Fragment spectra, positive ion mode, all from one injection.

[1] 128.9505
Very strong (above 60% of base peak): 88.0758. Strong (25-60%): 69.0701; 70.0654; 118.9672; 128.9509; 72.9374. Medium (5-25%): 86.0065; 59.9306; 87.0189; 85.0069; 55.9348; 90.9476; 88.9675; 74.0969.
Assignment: Reads as inorganic or metal-containing ion. This scan alone may not settle the call. Confidence 0.78. RT 515 s.

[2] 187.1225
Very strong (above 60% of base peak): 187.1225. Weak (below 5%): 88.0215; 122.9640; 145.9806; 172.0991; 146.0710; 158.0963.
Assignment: Small ions: 158.0963 C11H12N+. RT 515 s.

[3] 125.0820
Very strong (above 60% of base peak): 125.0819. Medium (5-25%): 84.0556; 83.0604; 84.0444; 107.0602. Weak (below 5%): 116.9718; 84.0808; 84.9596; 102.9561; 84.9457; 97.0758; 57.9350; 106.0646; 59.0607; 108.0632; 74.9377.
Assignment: Ion formula probably C5H9N4+. RT 517 s.

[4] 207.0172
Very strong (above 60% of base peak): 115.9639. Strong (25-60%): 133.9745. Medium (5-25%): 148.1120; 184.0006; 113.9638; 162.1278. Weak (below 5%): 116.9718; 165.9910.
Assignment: Reads as inorganic or metal-containing ion. Confidence 0.80. RT 518 s.

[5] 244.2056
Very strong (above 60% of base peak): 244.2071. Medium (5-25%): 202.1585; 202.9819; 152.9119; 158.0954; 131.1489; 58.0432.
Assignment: Ion formula probably C17H26N+. RT 519 s.

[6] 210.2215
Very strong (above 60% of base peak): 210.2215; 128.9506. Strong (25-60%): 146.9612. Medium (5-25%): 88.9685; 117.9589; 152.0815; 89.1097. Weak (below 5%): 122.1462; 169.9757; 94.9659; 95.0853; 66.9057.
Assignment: Small ions: 95.0853 C7H11+. RT 520 s.

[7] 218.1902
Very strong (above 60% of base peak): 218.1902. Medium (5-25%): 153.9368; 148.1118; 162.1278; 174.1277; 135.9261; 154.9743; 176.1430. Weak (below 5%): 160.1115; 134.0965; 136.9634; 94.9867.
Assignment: Ion formula probably C15H24N+. Confidence 0.63. RT 520 s.
Chance of each structure for C15H23N [M+H]+: 3,5,5,8,8-pentamethyl-6,7-dihydronaphthalen-2-amine, Cc1cc2c(cc1N)C(C)(C)CCC2(C)C (0.21); Myrmicarin 217, CCCc1c(CC)c2n3c1CCC3CCC2 (0.15); other (0.64)
Peak assignments: 134.0965 = C9H12N+ (C6H12 lost); 148.1118 = C10H14N+ (C5H10 lost); 160.1115 = C11H14N+ (C4H10 lost); 162.1278 = C11H16N+ (C4H8 lost); 174.1277 = C12H16N+ (C3H8 lost); 176.1430 = C12H18N+ (C3H6 lost); 218.1902 = C15H24N+ (precursor)

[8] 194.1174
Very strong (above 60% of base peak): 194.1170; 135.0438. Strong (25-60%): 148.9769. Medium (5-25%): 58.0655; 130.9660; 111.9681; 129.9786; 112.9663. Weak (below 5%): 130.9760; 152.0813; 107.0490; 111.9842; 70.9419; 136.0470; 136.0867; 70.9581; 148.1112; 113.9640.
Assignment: C11H16NO2+; most likely C11H16NO2 as [M]+. No structure assigned. Confidence 0.74. RT 523 s.
Chance of each structure for C11H16NO2 [M]+: (4-carboxyphenyl)methyl-trimethylazanium, C[N+](C)(C)Cc1ccc(C(=O)O)cc1 (0.53); other (0.47)
Peak assignments: 58.0655 = C3H8N+ (C8H8O2 lost); 135.0438 = C8H7O2+ (C3H9N lost); 194.1170 = C11H16NO2+ (precursor)

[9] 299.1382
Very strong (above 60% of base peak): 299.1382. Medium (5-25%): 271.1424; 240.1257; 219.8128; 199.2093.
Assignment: Ion formula C17H19N2O3+; adduct and structure open. This scan alone may not settle the call. RT 527 s.

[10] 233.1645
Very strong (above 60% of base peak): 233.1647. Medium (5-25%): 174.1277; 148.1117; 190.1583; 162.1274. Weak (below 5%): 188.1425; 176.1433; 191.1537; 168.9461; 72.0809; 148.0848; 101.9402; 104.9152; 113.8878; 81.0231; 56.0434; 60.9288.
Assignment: C14H21N2O+; most likely C14H20N2O as [M+H]+. No structure assigned. Confidence 0.79. RT 530 s.
Peak assignments: 72.0809 = C4H10N+ (C10H11NO lost); 148.1117 = C10H14N+ (C4H7NO lost); 162.1274 = C11H16N+ (C3H5NO lost); 174.1277 = C12H16N+ (C2H5NO lost); 176.1433 = C12H18N+ (C2H3NO lost); 188.1425 = C13H18N+ (CH3NO lost); 190.1583 = C13H20N+ (HNCO lost); 191.1537 = C12H19N2+ (C2H2O lost); 233.1647 = C14H21N2O+ (precursor)

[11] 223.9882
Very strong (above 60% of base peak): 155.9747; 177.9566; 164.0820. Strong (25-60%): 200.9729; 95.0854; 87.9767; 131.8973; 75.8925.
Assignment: Reads as inorganic or metal-containing ion. Confidence 0.65. RT 531 s.

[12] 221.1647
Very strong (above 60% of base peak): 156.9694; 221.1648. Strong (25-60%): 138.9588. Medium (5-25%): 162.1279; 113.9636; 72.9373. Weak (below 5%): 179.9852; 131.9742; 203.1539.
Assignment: Reads as inorganic or metal-containing ion. Confidence 0.80. RT 531 s.

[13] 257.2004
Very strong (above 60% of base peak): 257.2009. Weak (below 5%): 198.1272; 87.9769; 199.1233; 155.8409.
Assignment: Ion formula probably C17H25N2+. Confidence 0.55. RT 531 s.
Peak assignments: 198.1272 = C14H16N+ (C3H9N lost); 199.1233 = C13H15N2+ (C4H10 lost); 257.2009 = C17H25N2+ (precursor)

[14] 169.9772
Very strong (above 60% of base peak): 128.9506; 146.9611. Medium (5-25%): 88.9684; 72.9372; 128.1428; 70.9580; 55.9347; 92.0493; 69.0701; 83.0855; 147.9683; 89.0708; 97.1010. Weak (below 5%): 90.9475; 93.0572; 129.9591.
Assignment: Reads as inorganic or metal-containing ion. Confidence 0.80. RT 532 s.

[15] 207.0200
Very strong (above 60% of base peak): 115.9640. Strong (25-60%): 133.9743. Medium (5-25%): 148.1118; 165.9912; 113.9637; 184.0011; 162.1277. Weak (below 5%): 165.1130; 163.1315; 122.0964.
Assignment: Reads as inorganic or metal-containing ion. This scan alone may not settle the call. Confidence 0.78. RT 533 s.

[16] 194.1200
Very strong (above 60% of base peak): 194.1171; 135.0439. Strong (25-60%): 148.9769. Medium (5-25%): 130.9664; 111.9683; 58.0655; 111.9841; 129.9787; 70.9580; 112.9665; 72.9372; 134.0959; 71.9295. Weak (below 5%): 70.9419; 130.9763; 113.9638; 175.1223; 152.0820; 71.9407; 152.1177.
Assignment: C11H16NO2+; most likely C11H15NO2 as [M+H]+. No structure assigned. RT 534 s.

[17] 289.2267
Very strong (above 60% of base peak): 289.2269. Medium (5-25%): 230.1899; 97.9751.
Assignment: Ion formula probably C18H29N2O+. This scan alone may not settle the call. Confidence 0.84. RT 534 s.
Chance of each structure for C18H28N2O [M+H]+: CC(=O)NC1CC2CC(C)C=C3N4CCCC1C32CCC4 (0.13); other (0.87)
Peak assignments: 230.1899 = C16H24N+ (C2H5NO lost); 289.2269 = C18H29N2O+ (precursor)

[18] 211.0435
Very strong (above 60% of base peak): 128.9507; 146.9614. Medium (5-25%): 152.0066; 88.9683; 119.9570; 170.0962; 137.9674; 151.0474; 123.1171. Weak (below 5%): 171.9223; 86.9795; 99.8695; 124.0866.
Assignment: Reads as inorganic or metal-containing ion. Confidence 0.80. RT 536 s.

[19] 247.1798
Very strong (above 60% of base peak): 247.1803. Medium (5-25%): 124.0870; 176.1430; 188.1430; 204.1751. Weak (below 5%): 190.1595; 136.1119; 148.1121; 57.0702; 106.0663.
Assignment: Ion formula probably C15H23N2O+. This scan alone may not settle the call. Confidence 0.67. RT 537 s.
Peak assignments: 57.0702 = C4H9+ (C11H14N2O lost); 136.1119 = C9H14N+ (C6H9NO lost); 148.1121 = C10H14N+ (C5H9NO lost); 176.1430 = C12H18N+ (C3H5NO lost); 188.1430 = C13H18N+ (C2H5NO lost); 190.1595 = C13H20N+ (C2H3NO lost); 204.1751 = C14H22N+ (HNCO lost); 247.1803 = C15H23N2O+ (precursor)

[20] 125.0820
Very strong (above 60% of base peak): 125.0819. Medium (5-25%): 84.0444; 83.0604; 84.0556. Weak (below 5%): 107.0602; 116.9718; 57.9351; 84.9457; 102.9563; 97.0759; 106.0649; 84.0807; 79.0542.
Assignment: Ion formula probably C5H9N4+. RT 538 s.

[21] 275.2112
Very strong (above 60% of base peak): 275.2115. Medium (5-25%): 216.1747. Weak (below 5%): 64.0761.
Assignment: C17H27N2O+; most likely C17H26N2O as [M+H]+. No structure assigned. This scan alone may not settle the call. Confidence 0.78. RT 539 s.
Peak assignments: 216.1747 = C15H22N+ (C2H5NO lost); 275.2115 = C17H27N2O+ (precursor)

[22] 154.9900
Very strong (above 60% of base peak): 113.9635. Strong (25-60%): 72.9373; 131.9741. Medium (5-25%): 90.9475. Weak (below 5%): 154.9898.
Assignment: Reads as inorganic or metal-containing ion. Confidence 0.80. RT 540 s.

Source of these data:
Organism or sample type: Rattus
Mass spectrometer: Q Exactive
Preparation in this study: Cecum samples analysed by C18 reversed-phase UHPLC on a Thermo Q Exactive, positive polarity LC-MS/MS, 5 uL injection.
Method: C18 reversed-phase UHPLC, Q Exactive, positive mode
Material: cecum
Study: SEED - Rat Cecum
Keywords: SEED, CMI, rat, cecum
